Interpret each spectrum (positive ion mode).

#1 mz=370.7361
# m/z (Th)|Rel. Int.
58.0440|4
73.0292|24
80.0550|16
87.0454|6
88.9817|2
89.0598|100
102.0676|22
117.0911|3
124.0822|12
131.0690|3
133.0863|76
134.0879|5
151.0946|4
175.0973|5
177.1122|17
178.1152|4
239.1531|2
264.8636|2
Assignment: Low-mass fragments fit 89.0598 C4H9O2+, 87.0454 C4H7O2+, 73.0292 C3H5O2+. No formula scored well. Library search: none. Elutes at 3.6 min.

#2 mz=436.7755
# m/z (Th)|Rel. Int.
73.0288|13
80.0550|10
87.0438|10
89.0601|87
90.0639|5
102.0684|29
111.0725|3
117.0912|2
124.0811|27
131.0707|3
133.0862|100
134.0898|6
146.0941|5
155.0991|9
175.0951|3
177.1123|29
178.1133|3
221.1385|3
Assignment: Low-mass fragments fit 89.0601 C4H9O2+, 87.0438 C4H7O2+, 73.0288 C3H5O2+. No formula scored well. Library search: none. Elutes at 3.8 min.

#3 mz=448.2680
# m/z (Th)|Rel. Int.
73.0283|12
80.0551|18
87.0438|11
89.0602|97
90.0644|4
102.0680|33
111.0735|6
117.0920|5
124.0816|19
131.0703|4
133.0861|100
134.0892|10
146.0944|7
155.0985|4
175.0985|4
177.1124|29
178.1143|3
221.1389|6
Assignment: Low-mass fragments fit 89.0602 C4H9O2+, 87.0438 C4H7O2+, 73.0283 C3H5O2+. No formula scored well. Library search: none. Elutes at 3.8 min.

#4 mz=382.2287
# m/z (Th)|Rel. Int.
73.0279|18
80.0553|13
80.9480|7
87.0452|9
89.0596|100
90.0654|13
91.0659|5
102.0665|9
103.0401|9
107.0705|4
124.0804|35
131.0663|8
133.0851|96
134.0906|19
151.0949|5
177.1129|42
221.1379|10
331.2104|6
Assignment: Low-mass fragments fit 89.0596 C4H9O2+, 87.0452 C4H7O2+, 73.0279 C3H5O2+. No formula scored well. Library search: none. Elutes at 3.7 min.

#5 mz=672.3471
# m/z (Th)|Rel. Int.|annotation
80.9486|19|
89.0610|24|C4H9O2+
96.9199|12|
108.9954|14|C2H5O3S+
117.0939|18|
126.0781|13|
133.0854|89|
153.0216|100|C4H9O4S+
154.0249|18|
177.1125|34|
197.0480|48|C6H13O5S+
241.0756|13|C8H17O6S+
256.8262|12|
285.1001|46|
329.1307|28|
578.3435|13|C24H52NO14+ loss of C2H6O2S
655.3276|26|C26H55O16S+ loss of NH3
Assignment: Best ion formula, uncertain: C26H58NO16S+. Estimated probability 0.89. Elutes at 3.2 min.

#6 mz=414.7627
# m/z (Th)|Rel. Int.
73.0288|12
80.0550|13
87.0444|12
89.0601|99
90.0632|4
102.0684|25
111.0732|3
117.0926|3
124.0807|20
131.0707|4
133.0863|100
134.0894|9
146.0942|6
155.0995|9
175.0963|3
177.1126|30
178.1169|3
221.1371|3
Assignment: Low-mass fragments fit 89.0601 C4H9O2+, 87.0444 C4H7O2+, 73.0288 C3H5O2+. No formula scored well. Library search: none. Elutes at 3.7 min.

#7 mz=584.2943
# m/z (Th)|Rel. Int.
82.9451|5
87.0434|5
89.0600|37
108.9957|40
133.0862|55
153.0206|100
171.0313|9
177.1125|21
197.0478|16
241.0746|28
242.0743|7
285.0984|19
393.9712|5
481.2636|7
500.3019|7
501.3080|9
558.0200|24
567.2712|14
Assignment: Losses from the precursor: NH3 to 567.2712. Low-mass fragments fit 89.0600 C4H9O2+, 87.0434 C4H7O2+. No formula scored well. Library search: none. Elutes at 3.0 min.

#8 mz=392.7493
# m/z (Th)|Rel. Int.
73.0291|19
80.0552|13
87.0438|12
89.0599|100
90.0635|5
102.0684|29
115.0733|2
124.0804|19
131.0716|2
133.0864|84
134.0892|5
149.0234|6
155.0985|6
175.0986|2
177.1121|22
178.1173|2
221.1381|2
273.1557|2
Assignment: Low-mass fragments fit 89.0599 C4H9O2+, 87.0438 C4H7O2+, 73.0291 C3H5O2+. No formula scored well. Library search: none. Elutes at 3.7 min.

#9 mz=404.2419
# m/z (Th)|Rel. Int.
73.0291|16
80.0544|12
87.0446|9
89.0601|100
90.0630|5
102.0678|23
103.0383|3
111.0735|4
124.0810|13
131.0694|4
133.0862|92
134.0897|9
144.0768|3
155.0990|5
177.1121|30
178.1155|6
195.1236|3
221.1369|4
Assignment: Low-mass fragments fit 89.0601 C4H9O2+, 87.0446 C4H7O2+, 73.0291 C3H5O2+. No formula scored well. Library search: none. Elutes at 3.7 min.

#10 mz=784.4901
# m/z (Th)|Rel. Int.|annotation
87.0442|7|C4H7O2+
89.0600|49|C4H9O2+ from *CCOCCO
131.0707|7|
133.0862|100|
134.0903|6|
175.0965|9|
177.1127|47|
178.1163|4|
219.1228|3|
221.1378|11|
265.1653|7|C12H25O6+ from *CCOCCOCCOCCOCCOCCO
309.1919|4|
353.2170|3|
397.2443|3|
767.4628|25|C34H71O18+ loss of NH3
768.4656|10|
769.4691|3|
784.4885|29|C34H74NO18+ (precursor)
Assignment: [M+NH4]+ of C34H70O18, probably HO-PEG17-OH, OCCOCCOCCOCCOCCOCCOCCOCCOCCOCCOCCOCCOCCOCCOCCOCCOCCO. Class: Organooxygen compounds. Estimated probability 0.81. Elutes at 3.7 min.
Ranked candidates for C34H70O18 [M+NH4]+: HO-PEG17-OH, OCCOCCOCCOCCOCCOCCOCCOCCOCCOCCOCCOCCOCCOCCOCCOCCOCCO (81%); none of these (19%)

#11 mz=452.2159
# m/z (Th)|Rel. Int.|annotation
89.0601|21|C4H9O2+
108.9956|49|C2H5O3S+
133.0859|45|
134.0903|5|
153.0216|100|C4H9O4S+
155.0152|5|C7H7O2S+
177.1122|12|
197.0469|39|C6H13O5S+
241.0739|27|C8H17O6S+
242.0736|5|
285.1017|5|
303.1133|3|
307.0844|4|
341.2406|3|
435.1909|9|C16H35O11S+ loss of NH3
Assignment: [M+NH4]+ of C16H34O11S; best candidate, uncertain: O=S(=O)(O)CCOCCOCCOCCOCCOCCOCCOCCO. Class: Organic sulfonic acids and derivatives. Estimated probability 0.52. Elutes at 2.5 min.
Ranked candidates for C16H34O11S [M+NH4]+: O=S(=O)(O)CCOCCOCCOCCOCCOCCOCCOCCO (52%); none of these (48%)

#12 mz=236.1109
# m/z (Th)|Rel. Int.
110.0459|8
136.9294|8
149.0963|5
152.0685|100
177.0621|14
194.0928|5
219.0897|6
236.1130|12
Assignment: C6H10N11+; most likely C6H9N11 as [M+H]+. No structure assigned. Estimated probability 0.87. Elutes at 0.5 min.
Ranked candidates for C6H9N11 [M+H]+: Nc1nc(N)nc(Nc2nc(N)nc(N)n2)n1 (49%); none of these (51%)

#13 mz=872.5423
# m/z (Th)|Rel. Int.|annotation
87.0463|11|
89.0601|45|C4H9O2+
131.0706|18|
133.0863|100|
134.0903|11|
175.0954|9|
177.1122|75|
205.1331|6|
221.1387|31|
265.1641|12|C12H25O6+
397.2391|10|C25H33O4+
472.2652|5|C34H34NO+
485.3000|6|
605.6368|6|
622.0302|10|
855.5163|20|C38H79O20+ loss of NH3
856.5282|11|
872.5451|42|C38H82NO20+ (precursor)
Assignment: [M+NH4]+ of C38H78O20; best candidate, uncertain: OCCOCCOCCOCCOCCOCCOCCOCCOCCOCCOCCOCCOCCOCCOCCOCCOCCOCCOCCO. Class: Organooxygen compounds. Estimated probability 0.68. Elutes at 3.8 min.
Ranked candidates for C38H78O20 [M+NH4]+: OCCOCCOCCOCCOCCOCCOCCOCCOCCOCCOCCOCCOCCOCCOCCOCCOCCOCCOCCO (68%); none of these (32%)

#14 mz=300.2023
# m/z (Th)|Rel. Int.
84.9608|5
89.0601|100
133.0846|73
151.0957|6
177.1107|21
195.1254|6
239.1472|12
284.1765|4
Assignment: The ion is C12H30NO7+. A better scan would help confirm this. Elutes at 2.2 min.

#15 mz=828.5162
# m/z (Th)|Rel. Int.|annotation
87.0442|7|C4H7O2+
89.0601|49|C4H9O2+
131.0699|9|
133.0861|100|
134.0895|9|
175.0968|9|
177.1124|51|
178.1160|4|
219.1234|4|C10H19O5+
221.1380|13|
265.1653|6|C12H25O6+
309.1914|5|C14H29O7+
353.2179|3|
397.2451|3|
811.4890|24|C36H75O19+ loss of NH3
812.4908|10|
813.4966|4|
828.5159|35|C36H78NO19+ (precursor)
Assignment: [M+NH4]+ of C36H74O19; best candidate, uncertain: OCCOCCOCCOCCOCCOCCOCCOCCOCCOCCOCCOCCOCCOCCOCCOCCOCCOCCO. Estimated probability 0.66. Elutes at 3.7 min.
Ranked candidates for C36H74O19 [M+NH4]+: OCCOCCOCCOCCOCCOCCOCCOCCOCCOCCOCCOCCOCCOCCOCCOCCOCCOCCO (66%); none of these (34%)

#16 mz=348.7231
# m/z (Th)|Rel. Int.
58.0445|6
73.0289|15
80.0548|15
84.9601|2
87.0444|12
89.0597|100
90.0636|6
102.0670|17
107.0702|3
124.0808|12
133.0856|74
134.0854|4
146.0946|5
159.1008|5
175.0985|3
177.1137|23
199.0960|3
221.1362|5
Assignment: Low-mass fragments fit 89.0597 C4H9O2+, 87.0444 C4H7O2+, 73.0289 C3H5O2+. No formula scored well. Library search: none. Elutes at 3.6 min.

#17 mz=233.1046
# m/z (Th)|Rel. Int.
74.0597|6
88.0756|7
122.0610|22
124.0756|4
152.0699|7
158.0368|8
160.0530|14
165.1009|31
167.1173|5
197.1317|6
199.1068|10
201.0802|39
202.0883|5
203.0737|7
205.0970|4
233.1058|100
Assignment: Best ion formula, uncertain: C11H13N4O2+. A better scan would help confirm this. Elutes at 0.4 min.

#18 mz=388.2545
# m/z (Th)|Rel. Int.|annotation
87.0436|2|
89.0601|74|C4H9O2+ from *CCOCCO
90.0640|4|
107.0707|1|
131.0700|3|
133.0861|100|
134.0896|8|
175.0958|1|
177.1123|33|
178.1153|2|
195.1222|2|
221.1385|4|
239.1484|3|
265.1653|1|
283.1744|3|
327.2008|5|C14H31O8+ from *OCCOCCOCCOCCOCCOCCOCCO
371.2276|14|C16H35O9+ loss of NH3
372.2321|2|
Assignment: [M+NH4]+ of C16H34O9, probably Octaethylene glycol, OCCOCCOCCOCCOCCOCCOCCOCCO. Class: Organooxygen compounds. Estimated probability 0.89. Elutes at 2.9 min.
Ranked candidates for C16H34O9 [M+NH4]+: Octaethylene glycol, OCCOCCOCCOCCOCCOCCOCCOCCO (89%); none of these (11%)

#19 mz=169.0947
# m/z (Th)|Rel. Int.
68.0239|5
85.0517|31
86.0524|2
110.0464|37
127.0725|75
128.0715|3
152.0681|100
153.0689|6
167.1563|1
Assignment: [M+H]+ of C4H8N8; best candidate, uncertain: 2-(4,6-diamino-1,3,5-triazin-2-yl)guanidine, NC(N)=Nc1nc(N)nc(N)n1. Estimated probability 0.67. Elutes at 0.3 min.
Ranked candidates for C4H8N8 [M+H]+: 2-(4,6-diamino-1,3,5-triazin-2-yl)guanidine, NC(N)=Nc1nc(N)nc(N)n1 (67%); none of these (33%)

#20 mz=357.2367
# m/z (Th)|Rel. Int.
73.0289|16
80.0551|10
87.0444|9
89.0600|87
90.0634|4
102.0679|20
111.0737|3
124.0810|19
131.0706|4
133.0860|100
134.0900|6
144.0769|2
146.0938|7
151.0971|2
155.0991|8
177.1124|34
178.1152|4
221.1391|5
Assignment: Low-mass fragments fit 89.0600 C4H9O2+, 87.0444 C4H7O2+, 73.0289 C3H5O2+. No formula scored well. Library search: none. Elutes at 3.5 min.

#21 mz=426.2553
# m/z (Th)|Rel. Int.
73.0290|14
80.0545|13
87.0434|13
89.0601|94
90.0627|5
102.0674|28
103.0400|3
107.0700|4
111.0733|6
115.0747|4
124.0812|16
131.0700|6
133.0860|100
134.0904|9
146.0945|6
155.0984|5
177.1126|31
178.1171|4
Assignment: Low-mass fragments fit 89.0601 C4H9O2+, 87.0434 C4H7O2+, 73.0290 C3H5O2+. No formula scored well. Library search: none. Elutes at 3.8 min.

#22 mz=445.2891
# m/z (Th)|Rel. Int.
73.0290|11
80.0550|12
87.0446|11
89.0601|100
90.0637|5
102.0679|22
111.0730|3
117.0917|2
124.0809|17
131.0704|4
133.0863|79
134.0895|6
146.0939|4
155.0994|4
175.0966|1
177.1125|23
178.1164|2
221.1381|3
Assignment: Low-mass fragments fit 89.0601 C4H9O2+, 87.0446 C4H7O2+, 73.0290 C3H5O2+. No formula scored well. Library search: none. Elutes at 3.8 min.

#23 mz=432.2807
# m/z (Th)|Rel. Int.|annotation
87.0445|2|
89.0602|55|C4H9O2+ from *CCOCCO
90.0635|3|
131.0708|2|
133.0862|100|
134.0892|8|
175.0977|2|
177.1123|42|
178.1161|4|
221.1383|7|
239.1495|2|
265.1641|2|
283.1739|2|
327.2023|4|C14H31O8+ from *OCCOCCOCCOCCOCCOCCOCCO
371.2266|4|
415.2527|14|C18H39O10+ loss of NH3
416.2574|4|
Assignment: [M+NH4]+ of C18H38O10, probably Nonaethylene glycol, OCCOCCOCCOCCOCCOCCOCCOCCOCCO. Class: Organooxygen compounds. Estimated probability 0.87. Elutes at 3.0 min.
Ranked candidates for C18H38O10 [M+NH4]+: Nonaethylene glycol, OCCOCCOCCOCCOCCOCCOCCOCCOCCO (87%); none of these (13%)

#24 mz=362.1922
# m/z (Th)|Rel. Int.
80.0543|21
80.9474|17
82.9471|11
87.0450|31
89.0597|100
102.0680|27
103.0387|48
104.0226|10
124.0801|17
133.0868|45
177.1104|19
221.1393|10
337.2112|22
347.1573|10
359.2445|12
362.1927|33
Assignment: Low-mass fragments fit 103.0387 C4H7O3+, 89.0597 C4H9O2+, 87.0450 C4H7O2+. No formula scored well. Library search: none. Elutes at 3.6 min.

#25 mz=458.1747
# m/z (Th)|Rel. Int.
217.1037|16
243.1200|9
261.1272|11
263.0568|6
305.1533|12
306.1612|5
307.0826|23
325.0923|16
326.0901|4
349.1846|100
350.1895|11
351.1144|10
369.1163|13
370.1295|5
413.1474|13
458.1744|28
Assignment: Best ion formula, uncertain: C16H34NaO11S+. What was isolated is the M+1 isotope of that ion. Estimated probability 0.65. Elutes at 2.5 min.

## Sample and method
Acquired on: maXis
Run type: blank
Method: C18 RP-UHPLC, Bruker maXis Impact
Data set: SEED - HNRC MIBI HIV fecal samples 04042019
Tags: CMI, SEED, HIV, fecal, Human
Accession: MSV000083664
